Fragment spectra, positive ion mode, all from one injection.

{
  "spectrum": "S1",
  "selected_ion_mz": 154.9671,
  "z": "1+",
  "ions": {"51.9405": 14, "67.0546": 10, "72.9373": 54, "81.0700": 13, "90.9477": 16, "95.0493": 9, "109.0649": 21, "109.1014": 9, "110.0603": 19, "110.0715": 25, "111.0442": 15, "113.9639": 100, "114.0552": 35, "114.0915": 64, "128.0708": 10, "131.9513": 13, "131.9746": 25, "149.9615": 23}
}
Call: Not annotated. Eluted at 63 s.

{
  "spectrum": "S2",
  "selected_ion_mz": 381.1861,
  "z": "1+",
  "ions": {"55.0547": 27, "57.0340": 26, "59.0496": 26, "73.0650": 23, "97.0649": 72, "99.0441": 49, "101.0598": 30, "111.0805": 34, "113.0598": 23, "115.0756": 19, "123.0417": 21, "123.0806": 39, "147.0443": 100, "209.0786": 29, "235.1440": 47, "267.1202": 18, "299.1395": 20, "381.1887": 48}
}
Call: Tentative composition C18H30NaO7+. Confidence 0.61. Eluted at 200 s.
Assigned peaks: 55.0547 = C4H7+; 57.0340 = C3H5O+; 59.0496 = C3H7O+; 73.0650 = C4H9O+; 97.0649 = C6H9O+; 99.0441 = C5H7O2+; 101.0598 = C5H9O2+; 111.0805 = C7H11O+; 113.0598 = C6H9O2+; 115.0756 = C6H11O2+; 123.0417 = C5H8NaO2+; 147.0443 = C9H7O2+; 209.0786 = C9H14NaO4+ (loss of C9H16O3); 267.1202 = C12H20NaO5+ (loss of C6H10O2); 381.1887 = C18H30NaO7+ (precursor)

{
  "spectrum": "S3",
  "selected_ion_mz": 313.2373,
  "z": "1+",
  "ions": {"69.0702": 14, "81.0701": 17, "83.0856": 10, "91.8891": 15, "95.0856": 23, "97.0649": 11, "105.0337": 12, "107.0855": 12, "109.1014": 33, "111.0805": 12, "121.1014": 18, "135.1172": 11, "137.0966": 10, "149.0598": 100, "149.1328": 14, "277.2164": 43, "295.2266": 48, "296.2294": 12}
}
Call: A weak lead: FA 18:2;O2, C18H32O4, [M+H]+. Confidence 0.51. Eluted at 303 s.
Assigned peaks: 69.0702 = C5H9+; 81.0701 = C6H9+; 83.0856 = C6H11+; 95.0856 = C7H11+; 97.0649 = C6H9O+; 105.0337 = C7H5O+; 107.0855 = C8H11+; 109.1014 = C8H13+; 111.0805 = C7H11O+; 121.1014 = C9H13+ (loss of C9H20O4); 135.1172 = C10H15+ (loss of C8H18O4); 137.0966 = C9H13O+ (loss of C9H20O3); 149.0598 = C9H9O2+ (loss of C9H24O2); 149.1328 = C11H17+ (loss of C7H16O4); 277.2164 = C18H29O2+ (loss of 2 H2O); 295.2266 = C18H31O3+ (loss of H2O)

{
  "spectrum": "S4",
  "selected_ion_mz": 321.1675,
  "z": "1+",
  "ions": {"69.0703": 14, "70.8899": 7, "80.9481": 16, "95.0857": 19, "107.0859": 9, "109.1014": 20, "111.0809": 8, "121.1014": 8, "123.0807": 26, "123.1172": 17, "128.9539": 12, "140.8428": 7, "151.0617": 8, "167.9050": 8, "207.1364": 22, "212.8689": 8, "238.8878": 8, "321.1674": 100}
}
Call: Tentative composition C16H26NaO5+. This ion alone may not settle the call. Confidence 0.51. Eluted at 307 s.
Assigned peaks: 69.0703 = C5H9+; 95.0857 = C7H11+; 107.0859 = C8H11+; 109.1014 = C8H13+; 111.0809 = C7H11O+; 121.1014 = C9H13+; 123.1172 = C9H15+ (loss of C7H11NaO5); 207.1364 = C11H20NaO2+ (loss of C5H6O3); 321.1674 = C16H26NaO5+ (precursor)

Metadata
Organism or sample type: Mus musculus
Instrument: Q Exactive
Preparation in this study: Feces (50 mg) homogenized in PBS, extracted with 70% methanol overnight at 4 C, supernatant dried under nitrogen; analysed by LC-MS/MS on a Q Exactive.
Material: feces
Treatment: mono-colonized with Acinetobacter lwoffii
Data set: Mono-Colonized GF Reporter Mice
Keywords: Germ-free, Mouse
